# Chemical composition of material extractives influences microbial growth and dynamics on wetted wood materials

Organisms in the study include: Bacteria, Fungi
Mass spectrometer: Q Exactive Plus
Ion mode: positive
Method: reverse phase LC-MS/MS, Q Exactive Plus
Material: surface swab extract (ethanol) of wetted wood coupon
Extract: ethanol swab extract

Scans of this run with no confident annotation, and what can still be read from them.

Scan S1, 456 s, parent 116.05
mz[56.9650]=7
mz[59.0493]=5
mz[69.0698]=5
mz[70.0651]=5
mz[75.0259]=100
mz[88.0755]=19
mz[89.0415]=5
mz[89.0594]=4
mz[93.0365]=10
Unknown.

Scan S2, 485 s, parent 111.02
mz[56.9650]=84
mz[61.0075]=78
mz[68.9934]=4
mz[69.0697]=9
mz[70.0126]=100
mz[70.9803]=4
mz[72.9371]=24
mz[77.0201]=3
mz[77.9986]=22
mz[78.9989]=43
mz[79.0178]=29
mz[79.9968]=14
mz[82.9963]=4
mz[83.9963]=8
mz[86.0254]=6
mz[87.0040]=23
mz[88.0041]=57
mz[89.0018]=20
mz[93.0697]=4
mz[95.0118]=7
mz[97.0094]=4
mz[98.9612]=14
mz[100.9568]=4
Unassigned.

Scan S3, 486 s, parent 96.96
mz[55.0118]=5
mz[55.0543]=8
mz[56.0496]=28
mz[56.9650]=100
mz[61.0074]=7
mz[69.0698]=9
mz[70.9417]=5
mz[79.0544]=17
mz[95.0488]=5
Unassigned.

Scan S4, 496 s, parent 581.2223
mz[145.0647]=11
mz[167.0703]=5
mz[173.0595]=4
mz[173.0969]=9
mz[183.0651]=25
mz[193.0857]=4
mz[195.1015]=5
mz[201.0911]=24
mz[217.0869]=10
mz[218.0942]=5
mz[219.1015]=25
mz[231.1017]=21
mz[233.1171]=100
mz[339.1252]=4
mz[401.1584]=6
No annotation.

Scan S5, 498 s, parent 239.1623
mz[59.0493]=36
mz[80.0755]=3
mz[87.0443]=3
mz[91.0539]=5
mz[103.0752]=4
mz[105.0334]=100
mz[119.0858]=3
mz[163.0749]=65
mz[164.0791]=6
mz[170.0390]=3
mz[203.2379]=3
Low-mass fragments fit 59.0493 C3H7O+.

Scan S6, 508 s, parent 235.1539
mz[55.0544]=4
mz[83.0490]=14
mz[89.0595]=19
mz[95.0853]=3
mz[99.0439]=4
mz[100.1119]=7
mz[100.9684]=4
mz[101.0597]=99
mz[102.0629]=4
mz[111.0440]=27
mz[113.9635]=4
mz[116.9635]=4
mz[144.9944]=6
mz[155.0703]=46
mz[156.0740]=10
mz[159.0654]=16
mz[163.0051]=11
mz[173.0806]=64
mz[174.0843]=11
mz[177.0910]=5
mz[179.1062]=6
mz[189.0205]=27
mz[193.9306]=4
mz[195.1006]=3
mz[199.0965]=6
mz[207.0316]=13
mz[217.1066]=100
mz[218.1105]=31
Low-mass fragments fit 100.1119 C6H14N+, 89.0595 C4H9O2+. Possible markers: 89.0595 (polyethylene glycol unit).

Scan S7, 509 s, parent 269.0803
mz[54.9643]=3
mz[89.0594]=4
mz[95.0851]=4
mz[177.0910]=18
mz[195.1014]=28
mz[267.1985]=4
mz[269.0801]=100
Low-mass fragments fit 89.0594 C4H9O2+.

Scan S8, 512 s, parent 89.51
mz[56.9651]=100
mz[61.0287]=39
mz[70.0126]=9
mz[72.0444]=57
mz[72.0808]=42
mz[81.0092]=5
No confident match or formula.

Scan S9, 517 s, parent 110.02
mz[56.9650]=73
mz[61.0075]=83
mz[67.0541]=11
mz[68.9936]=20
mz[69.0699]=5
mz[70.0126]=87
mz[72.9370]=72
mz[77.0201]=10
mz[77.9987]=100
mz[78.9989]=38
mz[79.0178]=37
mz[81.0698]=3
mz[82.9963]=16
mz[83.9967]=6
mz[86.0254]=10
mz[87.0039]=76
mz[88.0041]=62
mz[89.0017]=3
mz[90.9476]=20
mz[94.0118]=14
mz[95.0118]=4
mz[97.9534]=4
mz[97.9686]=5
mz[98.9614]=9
No annotation.

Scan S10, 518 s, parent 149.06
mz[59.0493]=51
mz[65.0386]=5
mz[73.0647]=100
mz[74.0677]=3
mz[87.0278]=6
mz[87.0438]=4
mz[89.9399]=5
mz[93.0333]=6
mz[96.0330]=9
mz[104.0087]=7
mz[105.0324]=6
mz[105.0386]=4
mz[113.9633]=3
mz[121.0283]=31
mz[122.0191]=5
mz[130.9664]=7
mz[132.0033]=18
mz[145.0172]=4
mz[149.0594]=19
No confident match or formula.

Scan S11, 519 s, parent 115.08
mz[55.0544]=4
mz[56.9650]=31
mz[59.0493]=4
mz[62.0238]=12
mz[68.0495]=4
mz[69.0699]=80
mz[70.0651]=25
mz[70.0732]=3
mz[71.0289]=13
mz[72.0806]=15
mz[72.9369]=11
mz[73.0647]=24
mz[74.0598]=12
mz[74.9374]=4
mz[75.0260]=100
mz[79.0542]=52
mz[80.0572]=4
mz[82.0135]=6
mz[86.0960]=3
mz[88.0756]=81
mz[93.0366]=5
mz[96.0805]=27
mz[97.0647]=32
No annotation.

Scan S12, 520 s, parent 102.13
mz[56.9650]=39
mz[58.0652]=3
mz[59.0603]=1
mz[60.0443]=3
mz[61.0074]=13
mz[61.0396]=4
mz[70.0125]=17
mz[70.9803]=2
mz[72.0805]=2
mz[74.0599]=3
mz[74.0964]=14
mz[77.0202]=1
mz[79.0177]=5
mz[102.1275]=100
Not annotated.

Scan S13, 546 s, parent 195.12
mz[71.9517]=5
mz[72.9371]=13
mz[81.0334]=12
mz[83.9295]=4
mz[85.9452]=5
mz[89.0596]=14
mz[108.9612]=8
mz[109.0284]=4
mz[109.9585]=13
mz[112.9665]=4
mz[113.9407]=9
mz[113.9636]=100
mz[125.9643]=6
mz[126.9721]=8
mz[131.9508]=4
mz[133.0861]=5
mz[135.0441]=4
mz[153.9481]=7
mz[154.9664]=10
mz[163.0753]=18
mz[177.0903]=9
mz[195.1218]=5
Likely inorganic or metal-containing ion.

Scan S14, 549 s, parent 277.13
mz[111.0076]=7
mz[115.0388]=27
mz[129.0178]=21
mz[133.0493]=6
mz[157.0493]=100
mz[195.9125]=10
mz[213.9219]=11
Unassigned.

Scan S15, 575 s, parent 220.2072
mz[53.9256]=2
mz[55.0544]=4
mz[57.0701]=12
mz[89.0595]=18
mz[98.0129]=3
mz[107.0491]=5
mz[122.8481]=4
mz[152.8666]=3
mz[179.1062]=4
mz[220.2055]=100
Low-mass fragments fit 57.0701 C4H9+, 55.0544 C4H7+.

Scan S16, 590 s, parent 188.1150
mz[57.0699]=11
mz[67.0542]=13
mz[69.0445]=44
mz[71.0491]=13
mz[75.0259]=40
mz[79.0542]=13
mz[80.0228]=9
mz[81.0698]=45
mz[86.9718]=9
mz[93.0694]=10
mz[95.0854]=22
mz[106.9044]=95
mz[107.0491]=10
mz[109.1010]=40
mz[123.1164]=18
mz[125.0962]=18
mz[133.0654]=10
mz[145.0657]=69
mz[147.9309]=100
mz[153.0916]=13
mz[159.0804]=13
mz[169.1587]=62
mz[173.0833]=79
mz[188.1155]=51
Low-mass fragments fit 69.0445 C3H5N2+, 57.0699 C4H9+.

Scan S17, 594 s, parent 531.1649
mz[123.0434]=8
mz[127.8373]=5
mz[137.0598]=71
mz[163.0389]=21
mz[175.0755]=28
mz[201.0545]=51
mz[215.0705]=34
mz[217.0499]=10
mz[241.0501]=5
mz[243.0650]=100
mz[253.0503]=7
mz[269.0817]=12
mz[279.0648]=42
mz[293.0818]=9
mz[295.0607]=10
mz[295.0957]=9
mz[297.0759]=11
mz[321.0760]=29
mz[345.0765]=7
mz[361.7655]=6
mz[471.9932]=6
Not annotated.

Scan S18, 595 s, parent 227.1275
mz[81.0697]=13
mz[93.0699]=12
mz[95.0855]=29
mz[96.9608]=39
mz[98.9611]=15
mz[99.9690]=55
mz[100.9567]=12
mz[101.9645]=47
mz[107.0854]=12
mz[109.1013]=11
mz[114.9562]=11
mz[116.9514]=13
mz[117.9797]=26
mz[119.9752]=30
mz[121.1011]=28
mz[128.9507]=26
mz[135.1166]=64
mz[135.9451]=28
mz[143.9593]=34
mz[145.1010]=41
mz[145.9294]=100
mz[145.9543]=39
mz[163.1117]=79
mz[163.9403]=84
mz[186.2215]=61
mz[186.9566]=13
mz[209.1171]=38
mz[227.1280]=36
No annotation.

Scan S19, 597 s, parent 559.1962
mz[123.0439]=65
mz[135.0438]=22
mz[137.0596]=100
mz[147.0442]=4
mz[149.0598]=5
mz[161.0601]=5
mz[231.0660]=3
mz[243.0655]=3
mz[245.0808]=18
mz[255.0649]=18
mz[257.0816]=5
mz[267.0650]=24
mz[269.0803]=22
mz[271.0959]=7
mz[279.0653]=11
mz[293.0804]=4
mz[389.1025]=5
No annotation.
